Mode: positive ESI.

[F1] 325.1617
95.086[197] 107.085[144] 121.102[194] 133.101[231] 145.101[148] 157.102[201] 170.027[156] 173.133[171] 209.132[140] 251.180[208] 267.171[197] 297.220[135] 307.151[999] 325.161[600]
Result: Tentative composition C15H26NaO6+. It comes off at 4.3 min.
Peak formulas, by exact mass: 95.086: C7H11+ | 107.085: C8H11+ | 121.102: C9H13+ | 133.101: C10H13+ (C5H13NaO6 lost) | 145.101: C11H13+ (C4H13NaO6 lost) | 157.102: C12H13+ (C3H13NaO6 lost) | 173.133: C13H17+ (C2H9NaO6 lost) | 307.151: C15H24NaO5+ (H2O lost) | 325.161: precursor

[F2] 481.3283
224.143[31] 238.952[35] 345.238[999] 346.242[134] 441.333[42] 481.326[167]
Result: Tentative composition C29H46NaO4+. This ion alone may not settle the call. It comes off at 6.9 min.

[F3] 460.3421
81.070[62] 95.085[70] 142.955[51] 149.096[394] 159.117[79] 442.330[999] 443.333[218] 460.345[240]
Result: Ion formula C28H46NO4+; adduct and structure open. A better scan would help confirm this. It comes off at 5.6 min.
Peak formulas, by exact mass: 81.070: C6H9+ | 95.085: C7H11+ | 149.096: C10H13O+ | 159.117: C12H15+ | 442.330: C28H44NO3+ (H2O lost) | 460.345: precursor

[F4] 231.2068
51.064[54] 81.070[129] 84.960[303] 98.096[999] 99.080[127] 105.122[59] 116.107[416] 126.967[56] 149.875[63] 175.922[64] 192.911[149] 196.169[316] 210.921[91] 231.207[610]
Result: Tentative composition C12H27N2O2+. It comes off at 2.2 min.
Peak formulas, by exact mass: 81.070: C6H9+ (C6H18N2O2 lost) | 98.096: C6H12N+ (C6H15NO2 lost) | 99.080: C6H11O+ (C6H16N2O lost) | 116.107: C6H14NO+ (C6H13NO lost) | 196.169: C12H22NO+ (H2O + NH3 lost) | 231.207: precursor

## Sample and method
Species: Rattus norvegicus
MS platform: Q Exactive
Preparation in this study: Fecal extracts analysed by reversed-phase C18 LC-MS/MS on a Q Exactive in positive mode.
This injection: treatment: prebiotic diet; material: feces; setting: chronic disruption of rhythms
Dataset: ONR Primary - Rat - fecal
